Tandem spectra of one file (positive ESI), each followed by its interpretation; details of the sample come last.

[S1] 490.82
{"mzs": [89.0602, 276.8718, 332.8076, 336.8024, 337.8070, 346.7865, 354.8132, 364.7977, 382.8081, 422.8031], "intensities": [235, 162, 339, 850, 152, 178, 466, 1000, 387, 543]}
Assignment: Likely inorganic or metal-containing ion. RT = 10.2 min

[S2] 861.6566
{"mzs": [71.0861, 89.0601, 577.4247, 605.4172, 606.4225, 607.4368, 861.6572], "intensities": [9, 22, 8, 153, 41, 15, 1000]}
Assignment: By mass alone: 89.0601 C4H9O2+, 71.0861 C5H11+. RT = 10.3 min

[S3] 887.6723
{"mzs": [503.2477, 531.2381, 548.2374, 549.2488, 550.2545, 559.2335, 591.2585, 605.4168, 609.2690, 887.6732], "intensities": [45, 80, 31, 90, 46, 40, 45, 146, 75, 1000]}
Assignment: Unassigned. RT = 10.4 min

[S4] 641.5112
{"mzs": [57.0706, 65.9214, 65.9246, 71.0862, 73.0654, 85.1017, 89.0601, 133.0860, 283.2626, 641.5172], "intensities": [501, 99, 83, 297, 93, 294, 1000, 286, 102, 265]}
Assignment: By mass alone: 89.0601 C4H9O2+, 85.1017 C6H13+, 73.0654 C4H9O+, 71.0862 C5H11+. RT = 10.5 min

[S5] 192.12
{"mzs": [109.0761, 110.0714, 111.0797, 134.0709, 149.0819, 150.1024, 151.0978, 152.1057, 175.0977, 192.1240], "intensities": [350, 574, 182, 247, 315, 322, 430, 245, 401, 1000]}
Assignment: Not annotated. RT = 10.7 min

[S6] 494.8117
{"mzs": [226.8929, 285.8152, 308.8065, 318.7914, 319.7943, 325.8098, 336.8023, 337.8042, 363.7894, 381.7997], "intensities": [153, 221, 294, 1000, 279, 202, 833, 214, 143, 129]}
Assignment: Likely inorganic or metal-containing ion. RT = 10.7 min

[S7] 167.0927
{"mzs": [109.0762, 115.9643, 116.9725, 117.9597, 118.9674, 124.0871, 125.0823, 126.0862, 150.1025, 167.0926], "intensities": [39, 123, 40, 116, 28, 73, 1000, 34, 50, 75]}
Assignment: By mass alone: 125.0823 C5H9N4+, 124.0871 C6H10N3+. RT = 10.8 min

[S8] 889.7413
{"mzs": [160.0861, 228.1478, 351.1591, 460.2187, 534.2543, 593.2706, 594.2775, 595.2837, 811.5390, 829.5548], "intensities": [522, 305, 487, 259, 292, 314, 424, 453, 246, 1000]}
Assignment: Unknown. RT = 10.8 min

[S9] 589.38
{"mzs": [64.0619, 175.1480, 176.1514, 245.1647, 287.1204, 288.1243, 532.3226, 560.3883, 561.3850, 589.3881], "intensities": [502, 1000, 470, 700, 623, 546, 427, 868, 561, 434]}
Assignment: Unknown. RT = 10.8 min

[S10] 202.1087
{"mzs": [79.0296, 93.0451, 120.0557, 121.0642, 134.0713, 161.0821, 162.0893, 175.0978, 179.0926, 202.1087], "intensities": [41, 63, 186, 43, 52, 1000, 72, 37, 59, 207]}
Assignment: By mass alone: 161.0821 C8H9N4+, 134.0713 C7H8N3+, 120.0557 C6H6N3+, 93.0451 C5H5N2+. RT = 10.9 min

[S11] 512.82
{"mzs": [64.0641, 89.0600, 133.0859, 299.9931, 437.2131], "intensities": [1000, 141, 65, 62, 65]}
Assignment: By mass alone: 89.0600 C4H9O2+. RT = 10.9 min

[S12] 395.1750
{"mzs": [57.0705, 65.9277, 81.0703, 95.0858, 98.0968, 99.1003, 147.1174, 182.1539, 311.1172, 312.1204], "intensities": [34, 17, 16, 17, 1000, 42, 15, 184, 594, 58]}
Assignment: By mass alone: 98.0968 C6H12N+. RT = 10.9 min

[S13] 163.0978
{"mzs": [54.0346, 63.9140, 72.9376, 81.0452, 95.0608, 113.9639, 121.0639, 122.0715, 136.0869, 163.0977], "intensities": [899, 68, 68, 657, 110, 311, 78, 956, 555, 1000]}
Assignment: By mass alone: 136.0869 C7H10N3+, 122.0715 C6H8N3+, 95.0608 C5H7N2+, 81.0452 C4H5N2+. RT = 11.0 min

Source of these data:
Organism or sample type: Euphorbiaceae
Acquired on: Q-Exactive Plus
Preparation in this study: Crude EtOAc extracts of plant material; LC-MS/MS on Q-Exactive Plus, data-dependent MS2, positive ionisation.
Setting: New Caledonia
Material: plant crude extract
Extract: ethyl acetate
Method: Q-Exactive Plus, ddMS2, positive mode
Title: New Caledonian Euphorbiaceae part2
